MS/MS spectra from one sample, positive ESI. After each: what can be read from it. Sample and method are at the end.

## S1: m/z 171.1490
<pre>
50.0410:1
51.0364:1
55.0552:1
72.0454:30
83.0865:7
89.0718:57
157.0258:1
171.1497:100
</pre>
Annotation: Low-mass fragments fit 89.0718 C3H9N2O+, 83.0865 C6H11+, 72.0454 C3H6NO+. Observed at 16.1 min.

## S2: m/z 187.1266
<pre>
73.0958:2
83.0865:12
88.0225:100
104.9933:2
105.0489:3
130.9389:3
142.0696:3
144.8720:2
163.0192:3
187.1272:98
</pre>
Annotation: Low-mass fragments fit 83.0865 C6H11+. Observed at 16.5 min.

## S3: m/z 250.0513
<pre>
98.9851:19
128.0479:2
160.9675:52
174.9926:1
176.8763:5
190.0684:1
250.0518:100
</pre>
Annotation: Likely inorganic or metal-containing ion. Observed at 16.3 min.

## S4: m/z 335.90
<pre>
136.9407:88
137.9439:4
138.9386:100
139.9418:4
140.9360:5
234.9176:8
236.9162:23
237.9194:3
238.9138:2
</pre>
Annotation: Likely inorganic or metal-containing ion. Observed at 16.0 min.

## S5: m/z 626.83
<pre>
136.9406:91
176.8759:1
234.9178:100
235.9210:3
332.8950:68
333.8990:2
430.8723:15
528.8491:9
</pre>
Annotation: Likely inorganic or metal-containing ion. Observed at 16.0 min.

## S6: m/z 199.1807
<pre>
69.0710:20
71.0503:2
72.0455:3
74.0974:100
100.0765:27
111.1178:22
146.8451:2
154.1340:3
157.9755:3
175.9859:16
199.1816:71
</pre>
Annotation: Low-mass fragments fit 111.1178 C8H15+, 100.0765 C5H10NO+, 74.0974 C4H12N+. Observed at 16.6 min.

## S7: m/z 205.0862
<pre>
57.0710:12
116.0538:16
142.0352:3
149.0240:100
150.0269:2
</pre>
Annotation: No annotation. Observed at 16.6 min.

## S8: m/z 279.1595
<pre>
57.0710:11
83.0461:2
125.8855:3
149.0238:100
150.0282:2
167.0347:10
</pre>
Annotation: Unknown. Observed at 16.6 min.

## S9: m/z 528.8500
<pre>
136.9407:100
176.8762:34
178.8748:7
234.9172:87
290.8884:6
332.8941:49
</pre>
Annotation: Likely inorganic or metal-containing ion. Observed at 16.2 min.

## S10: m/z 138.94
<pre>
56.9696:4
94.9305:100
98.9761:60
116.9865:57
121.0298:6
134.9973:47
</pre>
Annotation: Likely inorganic or metal-containing ion. Observed at 16.1 min.

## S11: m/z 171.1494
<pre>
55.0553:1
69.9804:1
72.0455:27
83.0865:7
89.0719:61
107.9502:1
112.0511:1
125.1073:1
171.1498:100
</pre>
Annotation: Low-mass fragments fit 89.0719 C3H9N2O+, 83.0865 C6H11+, 72.0455 C3H6NO+. Observed at 16.6 min.

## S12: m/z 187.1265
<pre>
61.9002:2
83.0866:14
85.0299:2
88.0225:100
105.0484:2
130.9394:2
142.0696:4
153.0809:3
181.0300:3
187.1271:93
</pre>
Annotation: Low-mass fragments fit 83.0866 C6H11+. Observed at 16.3 min.

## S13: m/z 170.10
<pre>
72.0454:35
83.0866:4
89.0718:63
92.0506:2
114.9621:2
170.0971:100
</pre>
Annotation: Low-mass fragments fit 83.0866 C6H11+. Observed at 16.6 min.

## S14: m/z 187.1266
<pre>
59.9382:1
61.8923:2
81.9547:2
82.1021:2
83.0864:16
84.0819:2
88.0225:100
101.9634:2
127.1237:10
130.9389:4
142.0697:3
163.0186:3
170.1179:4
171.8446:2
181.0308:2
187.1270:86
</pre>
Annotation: Low-mass fragments fit 127.1237 C7H15N2+, 83.0864 C6H11+. Observed at 16.7 min.

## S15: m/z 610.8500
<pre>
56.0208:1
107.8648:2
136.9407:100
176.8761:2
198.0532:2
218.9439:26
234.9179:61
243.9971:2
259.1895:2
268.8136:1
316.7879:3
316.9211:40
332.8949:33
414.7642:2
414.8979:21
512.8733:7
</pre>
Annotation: Likely inorganic or metal-containing ion. Observed at 15.9 min.

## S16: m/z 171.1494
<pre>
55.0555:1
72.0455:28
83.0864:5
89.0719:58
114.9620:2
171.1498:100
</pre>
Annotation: Low-mass fragments fit 89.0719 C3H9N2O+, 83.0864 C6H11+, 72.0455 C3H6NO+. Observed at 16.5 min.

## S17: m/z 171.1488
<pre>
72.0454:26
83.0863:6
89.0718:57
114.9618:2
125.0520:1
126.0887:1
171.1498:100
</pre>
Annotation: Low-mass fragments fit 89.0718 C3H9N2O+, 83.0863 C6H11+, 72.0454 C3H6NO+. Observed at 15.9 min.

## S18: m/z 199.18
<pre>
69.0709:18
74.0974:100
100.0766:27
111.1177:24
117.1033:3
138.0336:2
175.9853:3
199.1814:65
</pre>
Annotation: Low-mass fragments fit 111.1177 C8H15+, 100.0766 C5H10NO+, 74.0974 C4H12N+, 69.0709 C5H9+. Observed at 16.1 min.

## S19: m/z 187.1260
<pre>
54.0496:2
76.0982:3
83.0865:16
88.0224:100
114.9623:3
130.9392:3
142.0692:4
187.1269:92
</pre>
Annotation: Low-mass fragments fit 83.0865 C6H11+. Observed at 15.9 min.

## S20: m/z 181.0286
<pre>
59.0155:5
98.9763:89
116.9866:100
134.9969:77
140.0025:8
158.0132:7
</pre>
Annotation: Likely calcium adduct ion: CaC6H9N2O2+. Observed at 16.5 min.

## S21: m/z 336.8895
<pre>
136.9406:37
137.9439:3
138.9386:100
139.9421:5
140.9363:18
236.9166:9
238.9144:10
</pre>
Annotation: Likely inorganic or metal-containing ion. Observed at 16.0 min.

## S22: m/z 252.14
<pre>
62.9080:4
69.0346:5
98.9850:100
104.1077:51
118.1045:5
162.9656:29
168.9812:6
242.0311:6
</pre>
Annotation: Low-mass fragments fit 104.1077 C5H14NO+, 69.0346 C4H5O+. Commonly read as 104.1077 (choline), though other structures fit. Observed at 16.3 min.

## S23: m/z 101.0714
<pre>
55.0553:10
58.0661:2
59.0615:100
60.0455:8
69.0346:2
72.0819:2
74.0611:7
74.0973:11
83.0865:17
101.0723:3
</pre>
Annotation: Low-mass fragments fit 74.0611 C3H8NO+. Observed at 16.3 min.

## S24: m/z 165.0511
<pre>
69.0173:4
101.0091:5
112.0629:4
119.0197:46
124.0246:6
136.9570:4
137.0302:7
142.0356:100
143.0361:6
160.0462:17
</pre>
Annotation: Likely magnesium adduct ion: MgC6H9N2O2+. Observed at 16.4 min.

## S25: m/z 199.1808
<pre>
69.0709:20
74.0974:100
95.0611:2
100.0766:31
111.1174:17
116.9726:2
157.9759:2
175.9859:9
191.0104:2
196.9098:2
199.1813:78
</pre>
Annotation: Low-mass fragments fit 111.1174 C8H15+, 100.0766 C5H10NO+, 74.0974 C4H12N+, 69.0709 C5H9+. Observed at 16.4 min.

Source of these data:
Species: Sphingomonas_sp
Mass spectrometer: Q Exactive
Preparation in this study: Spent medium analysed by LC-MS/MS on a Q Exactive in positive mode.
Method: Q Exactive, positive mode, LC-MS/MS
Material: spent medium
Strain: URHD0057
Treatment: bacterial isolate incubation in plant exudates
Dataset: Avena isolates exudates uptake
